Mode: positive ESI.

MsmsSpectrum(id="F1", selectedIonMz=848.6509, z="1+", peak_mz=[831.846,821.674,796.686,795.603,790.562,789.562,788.609,768.586,665.592,664.719,562.390,526.388,279.124,184.028], RelativeIntensity=[1.3,1.7,1.1,1.7,1.1,100.0,41.2,1.1,7.2,3.4,5.6,17.6,11.1,98.0], ann=["","","","","","","C48H85O6P+•","","","","","","C18H17NO2+•","C8H9O3P+•"])
Ion formula probably C50H91NO7P+. This scan alone may not settle the call. Confidence 0.78. RT 22.7 min.

MsmsSpectrum(id="F2", selectedIonMz=795.6334, z="1+", peak_mz=[795.635,736.561,612.569,590.588,572.577,146.982], RelativeIntensity=[2.5,36.5,100.0,2.4,2.9,14.5], ann=["C44H89N2NaO6P+ precursor","C41H80NNaO6P+ (loss of C3H9N)","","","","C2H5NaO4P+"])
C44H89N2NaO6P+; most likely C44H89N2O6P as [M+Na]+. No structure assigned. Class: Sphingolipids. Confidence 0.76. RT 22.7 min.

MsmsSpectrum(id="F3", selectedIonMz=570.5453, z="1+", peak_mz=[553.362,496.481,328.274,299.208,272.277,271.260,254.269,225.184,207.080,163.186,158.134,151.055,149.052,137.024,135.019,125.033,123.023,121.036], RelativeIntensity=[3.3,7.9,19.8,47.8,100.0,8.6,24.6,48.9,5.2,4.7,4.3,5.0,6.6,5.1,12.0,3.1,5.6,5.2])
Ion formula probably C35H72NO4+. This scan alone may not settle the call. RT 22.6 min.

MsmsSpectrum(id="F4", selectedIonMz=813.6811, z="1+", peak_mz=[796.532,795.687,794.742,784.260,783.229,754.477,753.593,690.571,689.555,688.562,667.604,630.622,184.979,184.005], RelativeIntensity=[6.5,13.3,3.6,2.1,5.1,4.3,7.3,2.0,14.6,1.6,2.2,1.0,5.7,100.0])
The ion is C47H94N2O6P+. This scan alone may not settle the call. RT 22.8 min.

MsmsSpectrum(id="F5", selectedIonMz=811.6669, z="1+", peak_mz=[793.563,752.491,751.421,628.531,627.567,183.992], RelativeIntensity=[22.2,13.4,22.3,1.6,1.9,100.0], ann=["","","","","","C7H5O4P+•"])
A weak lead: SM 42:3;O2, C47H91N2O6P, [M+H]+. This scan alone may not settle the call. Confidence 0.64. RT 22.6 min.

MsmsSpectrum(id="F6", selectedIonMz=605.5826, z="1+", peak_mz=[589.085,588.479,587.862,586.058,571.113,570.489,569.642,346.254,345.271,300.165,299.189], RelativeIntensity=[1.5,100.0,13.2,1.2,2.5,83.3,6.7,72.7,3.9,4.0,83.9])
Likely inorganic or metal-containing ion. This scan alone may not settle the call. Confidence 0.78. RT 22.6 min.

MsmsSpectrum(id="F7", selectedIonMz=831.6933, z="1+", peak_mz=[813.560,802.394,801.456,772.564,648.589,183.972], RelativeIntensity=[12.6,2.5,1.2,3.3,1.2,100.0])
Ion formula probably C47H96N2O7P+. This scan alone may not settle the call. Much of the strong signal is not assigned to this ion. RT 22.6 min.

MsmsSpectrum(id="F8", selectedIonMz=565.5651, z="1+", peak_mz=[565.566,547.556,327.337,310.310,309.326,299.306,282.279,281.295], RelativeIntensity=[4.6,1.5,44.8,100.0,26.6,45.4,95.9,25.7], ann=["C36H73N2O2+ precursor","","C20H43N2O+","C20H40NO+","C20H41N2+","C18H39N2O+","C18H36NO+","C18H37N2+"])
Likely N-[2-(hexadecanoylamino)ethyl]octadecanamide, CCCCCCCCCCCCCCCCCC(=O)NCCNC(=O)CCCCCCCCCCCCCCC or a close isomer (C36H72N2O2, [M+H]+). Class: Fatty Acyls. Confidence 0.73. RT 22.8 min.
Candidates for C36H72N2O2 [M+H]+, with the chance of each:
N-[2-(hexadecanoylamino)ethyl]octadecanamide, CCCCCCCCCCCCCCCCCC(=O)NCCNC(=O)CCCCCCCCCCCCCCC: 0.73
not listed: 0.27

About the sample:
Mass spectrometer: LTQ Velos ETD
Run type: pooled QC
Method: LC-MS/MS lipidomics positive mode
Project: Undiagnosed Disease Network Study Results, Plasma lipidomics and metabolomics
